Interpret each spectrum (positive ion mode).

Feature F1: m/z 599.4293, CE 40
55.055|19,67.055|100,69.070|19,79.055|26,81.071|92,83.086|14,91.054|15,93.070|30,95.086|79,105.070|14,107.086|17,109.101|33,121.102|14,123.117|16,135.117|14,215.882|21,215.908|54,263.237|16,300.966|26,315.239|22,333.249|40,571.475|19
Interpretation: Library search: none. Ranked ion formulas (unconfirmed): C37H59O6+ (score 0.26, explains 70%). Low-mass fragments fit 135.117 C10H15+, 123.117 C9H15+, 121.102 C9H13+, 109.101 C8H13+, 107.086 C8H11+, 105.070 C8H9+, 95.086 C7H11+, 93.070 C7H9+, 91.054 C7H7+, 83.086 C6H11+, 81.071 C6H9+, 79.055 C6H7+, 69.070 C5H9+, 67.055 C5H7+, 55.055 C4H7+. Commonly read as 91.054 (benzyl or tropylium), though other structures fit. Retention 625 s.

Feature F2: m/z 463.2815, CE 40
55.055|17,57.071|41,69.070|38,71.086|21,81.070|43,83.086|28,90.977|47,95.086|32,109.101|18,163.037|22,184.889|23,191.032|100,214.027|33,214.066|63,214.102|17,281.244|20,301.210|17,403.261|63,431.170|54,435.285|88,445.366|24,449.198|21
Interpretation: Ion formula probably C28H40NaO4+. This ion alone may not settle the call. Estimated probability 0.87. The spectrum may be mixed. Retention 625 s.
Fragment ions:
- m/z 55.055 C4H7+
- m/z 57.071 C4H9+
- m/z 69.070 C5H9+
- m/z 71.086 C5H11+
- m/z 81.070 C6H9+
- m/z 83.086 C6H11+
- m/z 95.086 C7H11+
- m/z 109.101 C8H13+
- m/z 163.037 C7H8NaO3+
- m/z 191.032 C8H8NaO4+
- m/z 403.261 C26H36NaO2+

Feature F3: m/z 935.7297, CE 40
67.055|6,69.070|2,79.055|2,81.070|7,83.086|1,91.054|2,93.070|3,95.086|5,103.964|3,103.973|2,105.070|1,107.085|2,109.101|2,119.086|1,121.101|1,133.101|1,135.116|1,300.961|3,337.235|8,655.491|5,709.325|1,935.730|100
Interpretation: Ion formula probably C57H100NaO8+. Estimated probability 0.63. Retention 625 s.
Fragment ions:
- m/z 67.055 C5H7+
- m/z 69.070 C5H9+
- m/z 79.055 C6H7+
- m/z 81.070 C6H9+
- m/z 83.086 C6H11+
- m/z 91.054 C7H7+
- m/z 93.070 C7H9+
- m/z 95.086 C7H11+
- m/z 105.070 C8H9+
- m/z 107.085 C8H11+
- m/z 109.101 C8H13+
- m/z 119.086 C9H11+
- m/z 121.101 C9H13+
- m/z 133.101 C10H13+
- m/z 135.116 C10H15+
- m/z 337.235 C18H34NaO4+
- m/z 655.491 C39H68NaO6+
- m/z 935.730 precursor

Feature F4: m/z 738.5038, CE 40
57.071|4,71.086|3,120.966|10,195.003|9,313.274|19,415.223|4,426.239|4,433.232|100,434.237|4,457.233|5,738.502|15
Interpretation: [M+Na]+ of C39H74NO8P; probably LNAPE 16:0/N-18:2, CCCCCC=CCC=CCCCCCCCC(=O)NCCOP(=O)(O)OCC(O)COC(=O)CCCCCCCCCCCCCCC or a near isomer. Class: Glycerophospholipids. Estimated probability 0.76. Retention 626 s.
Chance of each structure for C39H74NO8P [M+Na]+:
- LNAPE 16:0/N-18:2, CCCCCC=CCC=CCCCCCCCC(=O)NCCOP(=O)(O)OCC(O)COC(=O)CCCCCCCCCCCCCCC 0.76
- other 0.24
Fragment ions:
- m/z 195.003 C3H9NaO6P+
- m/z 313.274 C19H37O3+
- m/z 415.223 C19H37NaO6P+
- m/z 433.232 C19H39NaO7P+
- m/z 457.233 C21H39NaO7P+
- m/z 738.502 precursor

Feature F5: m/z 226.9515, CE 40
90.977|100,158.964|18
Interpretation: Probably not a sample metabolite as such: salt cluster ion, C3HO4F3Na3+. This scan alone may not settle the call. Estimated probability 0.95. Retention 626 s.

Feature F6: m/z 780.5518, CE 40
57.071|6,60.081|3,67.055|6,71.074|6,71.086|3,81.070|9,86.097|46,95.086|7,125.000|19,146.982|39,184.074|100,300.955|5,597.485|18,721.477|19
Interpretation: A weak lead: PC 36:5, C44H78NO8P, [M+H]+. Estimated probability 0.68. Retention 626 s.
Fragment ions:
- m/z 57.071 C4H9+
- m/z 67.055 C5H7+
- m/z 81.070 C6H9+
- m/z 86.097 C5H12N+
- m/z 95.086 C7H11+
- m/z 125.000 C2H6O4P+
- m/z 184.074 C5H15NO4P+
- m/z 597.485 C32H70O7P+

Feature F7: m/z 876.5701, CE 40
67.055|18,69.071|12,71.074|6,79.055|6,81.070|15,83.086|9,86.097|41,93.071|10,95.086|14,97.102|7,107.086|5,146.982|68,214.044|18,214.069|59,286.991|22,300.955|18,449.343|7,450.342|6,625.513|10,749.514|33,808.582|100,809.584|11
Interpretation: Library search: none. No confident formula. Low-mass fragments fit 107.086 C8H11+, 97.102 C7H13+, 95.086 C7H11+, 93.071 C7H9+, 86.097 C5H12N+, 83.086 C6H11+, 81.070 C6H9+, 79.055 C6H7+, 69.071 C5H9+, 67.055 C5H7+. Commonly read as 86.097 (leucine or isoleucine immonium), though other structures fit. Retention 626 s.

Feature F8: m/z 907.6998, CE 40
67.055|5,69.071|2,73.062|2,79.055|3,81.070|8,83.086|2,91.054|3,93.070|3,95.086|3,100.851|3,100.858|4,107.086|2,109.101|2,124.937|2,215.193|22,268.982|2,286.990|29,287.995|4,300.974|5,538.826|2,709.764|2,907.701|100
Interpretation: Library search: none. No confident formula. Low-mass fragments fit 109.101 C8H13+, 107.086 C8H11+, 95.086 C7H11+, 93.070 C7H9+, 91.054 C7H7+, 83.086 C6H11+, 81.070 C6H9+, 79.055 C6H7+, 69.071 C5H9+, 67.055 C5H7+. Retention 627 s.

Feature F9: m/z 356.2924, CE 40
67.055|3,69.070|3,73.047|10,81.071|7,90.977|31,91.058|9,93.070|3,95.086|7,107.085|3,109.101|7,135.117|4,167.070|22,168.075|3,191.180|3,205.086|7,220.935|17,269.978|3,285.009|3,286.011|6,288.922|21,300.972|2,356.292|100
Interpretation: Ion formula C22H39NNaO+; adduct and structure open. This ion alone may not settle the call. Retention 627 s.

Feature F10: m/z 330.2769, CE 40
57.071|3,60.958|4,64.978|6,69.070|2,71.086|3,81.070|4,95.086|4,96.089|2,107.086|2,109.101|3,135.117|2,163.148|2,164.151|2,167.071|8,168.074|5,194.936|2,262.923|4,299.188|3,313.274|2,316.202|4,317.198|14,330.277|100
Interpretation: Ion formula C20H37NNaO+; adduct and structure open. This ion alone may not settle the call. Retention 627 s.

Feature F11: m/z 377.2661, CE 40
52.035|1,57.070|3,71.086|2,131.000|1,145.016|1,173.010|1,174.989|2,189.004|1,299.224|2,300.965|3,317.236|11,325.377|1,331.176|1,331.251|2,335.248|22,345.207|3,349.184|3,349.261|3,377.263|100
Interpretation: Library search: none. No confident formula. Low-mass fragments fit 71.086 C5H11+, 57.070 C4H9+. Retention 627 s.

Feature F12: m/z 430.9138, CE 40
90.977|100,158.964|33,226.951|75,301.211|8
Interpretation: Likely inorganic or metal-containing ion. Estimated probability 0.80. Retention 628 s.

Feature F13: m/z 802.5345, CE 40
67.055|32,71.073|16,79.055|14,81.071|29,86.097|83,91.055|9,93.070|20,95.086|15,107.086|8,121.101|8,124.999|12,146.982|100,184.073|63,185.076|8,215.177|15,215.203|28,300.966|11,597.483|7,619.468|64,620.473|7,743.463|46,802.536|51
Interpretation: Ion formula C44H78NNaO8P+; adduct and structure open. Class: Glycerophospholipids. Estimated probability 0.97. Retention 628 s.
Fragment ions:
- m/z 67.055 C5H7+
- m/z 79.055 C6H7+
- m/z 81.071 C6H9+
- m/z 86.097 C5H12N+
- m/z 91.055 C7H7+
- m/z 93.070 C7H9+
- m/z 95.086 C7H11+
- m/z 107.086 C8H11+
- m/z 121.101 C9H13+
- m/z 146.982 C2H5NaO4P+
- m/z 743.463 C41H69NaO8P+
- m/z 802.536 precursor

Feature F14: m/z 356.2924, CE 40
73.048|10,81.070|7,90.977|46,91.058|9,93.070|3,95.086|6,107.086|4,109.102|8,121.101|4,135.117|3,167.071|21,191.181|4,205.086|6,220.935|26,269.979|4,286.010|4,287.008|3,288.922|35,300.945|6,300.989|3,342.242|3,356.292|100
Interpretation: Ion formula C22H39NNaO+; adduct and structure open. This ion alone may not settle the call. Retention 628 s.

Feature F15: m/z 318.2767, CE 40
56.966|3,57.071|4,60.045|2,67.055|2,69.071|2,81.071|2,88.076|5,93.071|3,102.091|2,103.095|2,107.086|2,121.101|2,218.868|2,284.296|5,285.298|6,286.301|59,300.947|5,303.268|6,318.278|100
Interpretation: Ion formula C19H37NNaO+; adduct and structure open. This ion alone may not settle the call. Retention 629 s.

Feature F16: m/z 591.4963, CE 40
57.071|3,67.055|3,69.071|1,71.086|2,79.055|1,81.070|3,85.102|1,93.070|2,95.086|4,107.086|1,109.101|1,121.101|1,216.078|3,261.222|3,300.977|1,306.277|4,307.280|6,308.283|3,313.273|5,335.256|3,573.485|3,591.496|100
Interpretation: Likely formula C35H68O5 ([M+Na]+, ion C35H68NaO5+). Class: Glycerolipids. This scan alone may not settle the call. Estimated probability 0.92. Retention 629 s.
Fragment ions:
- m/z 57.071 C4H9+
- m/z 67.055 C5H7+
- m/z 69.071 C5H9+
- m/z 71.086 C5H11+
- m/z 79.055 C6H7+
- m/z 81.070 C6H9+
- m/z 85.102 C6H13+
- m/z 93.070 C7H9+
- m/z 95.086 C7H11+
- m/z 107.086 C8H11+
- m/z 109.101 C8H13+
- m/z 121.101 C9H13+
- m/z 261.222 C18H29O+
- m/z 313.273 C19H37O3+
- m/z 335.256 C19H36NaO3+
- m/z 573.485 C35H66NaO4+
- m/z 591.496 precursor

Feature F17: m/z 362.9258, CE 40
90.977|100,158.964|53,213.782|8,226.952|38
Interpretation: Likely inorganic or metal-containing ion. Estimated probability 0.80. Retention 629 s.

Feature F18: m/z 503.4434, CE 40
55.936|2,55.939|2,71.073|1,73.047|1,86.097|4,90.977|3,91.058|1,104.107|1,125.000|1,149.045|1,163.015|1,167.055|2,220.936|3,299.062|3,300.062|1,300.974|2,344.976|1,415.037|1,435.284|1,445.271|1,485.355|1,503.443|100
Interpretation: Likely siloxane background ion. This scan alone may not settle the call. Estimated probability 0.93. Retention 630 s.

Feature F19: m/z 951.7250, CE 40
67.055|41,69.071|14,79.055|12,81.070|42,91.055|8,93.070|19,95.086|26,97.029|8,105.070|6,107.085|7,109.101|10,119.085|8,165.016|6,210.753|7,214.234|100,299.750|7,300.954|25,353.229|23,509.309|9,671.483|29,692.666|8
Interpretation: Ion formula probably C57H100NaO9+. This scan alone may not settle the call. Estimated probability 0.85. Retention 630 s.
Fragment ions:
- m/z 67.055 C5H7+
- m/z 69.071 C5H9+
- m/z 79.055 C6H7+
- m/z 81.070 C6H9+
- m/z 91.055 C7H7+
- m/z 93.070 C7H9+
- m/z 95.086 C7H11+
- m/z 97.029 C5H5O2+
- m/z 105.070 C8H9+
- m/z 107.085 C8H11+
- m/z 109.101 C8H13+
- m/z 165.016 C6H6NaO4+
- m/z 353.229 C27H29+
- m/z 509.309 C26H46NaO8+

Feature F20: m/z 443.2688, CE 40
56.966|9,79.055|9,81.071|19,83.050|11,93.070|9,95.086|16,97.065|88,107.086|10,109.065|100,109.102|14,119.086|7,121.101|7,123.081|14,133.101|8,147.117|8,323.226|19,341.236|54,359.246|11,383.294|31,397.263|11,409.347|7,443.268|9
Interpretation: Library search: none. Ranked ion formulas (unconfirmed): C29H35N2O2+ (score 0.85, explains 83%); C20H45O6P2+ (score 0.15, explains 90%). Top candidate: [M+H]+ of C29H34N2O2. If C29H35N2O2+: fragments: 397.263 C28H33N2+, 147.117 C11H15+, 133.101 C10H13+, 123.081 C8H11O+, 121.101 C9H13+, 119.086 C9H11+, 109.102 C8H13+, 109.065 C7H9O+, 107.086 C8H11+, 97.065 C6H9O+, 95.086 C7H11+, 93.070 C7H9+, 83.050 C5H7O+, 81.071 C6H9+, 79.055 C6H7+. The spectrum may be mixed. Retention 630 s.

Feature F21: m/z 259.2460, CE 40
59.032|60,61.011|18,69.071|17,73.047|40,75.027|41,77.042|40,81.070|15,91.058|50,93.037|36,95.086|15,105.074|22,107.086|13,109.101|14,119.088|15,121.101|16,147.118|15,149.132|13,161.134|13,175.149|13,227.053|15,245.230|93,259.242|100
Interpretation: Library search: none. No confident formula. Retention 631 s.

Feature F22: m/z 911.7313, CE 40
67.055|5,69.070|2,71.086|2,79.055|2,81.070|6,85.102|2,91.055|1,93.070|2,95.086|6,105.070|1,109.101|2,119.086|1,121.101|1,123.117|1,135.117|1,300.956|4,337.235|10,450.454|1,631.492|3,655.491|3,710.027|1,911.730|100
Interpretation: Ion formula probably C55H100NaO8+. Retention 631 s.
Fragment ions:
- m/z 67.055 C5H7+
- m/z 69.070 C5H9+
- m/z 71.086 C5H11+
- m/z 79.055 C6H7+
- m/z 81.070 C6H9+
- m/z 85.102 C6H13+
- m/z 91.055 C7H7+
- m/z 93.070 C7H9+
- m/z 95.086 C7H11+
- m/z 105.070 C8H9+
- m/z 109.101 C8H13+
- m/z 119.086 C9H11+
- m/z 121.101 C9H13+
- m/z 123.117 C9H15+
- m/z 135.117 C10H15+
- m/z 337.235 C18H34NaO4+
- m/z 631.492 C37H68NaO6+
- m/z 655.491 C39H68NaO6+
- m/z 911.730 precursor

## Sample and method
Species: Triticum aestivum
MS platform: Thermo Q Exactive HF-X Orbitrap
Run details: material: grain; extract: 80% methanol; method: positive polarity, C18; strain: Zhoumai 22; chromatography: Reversed phase; Thermo Hypersil GOLD C18 (100 x 2.1mm, 1.9um); cultivar: ZM22
Study: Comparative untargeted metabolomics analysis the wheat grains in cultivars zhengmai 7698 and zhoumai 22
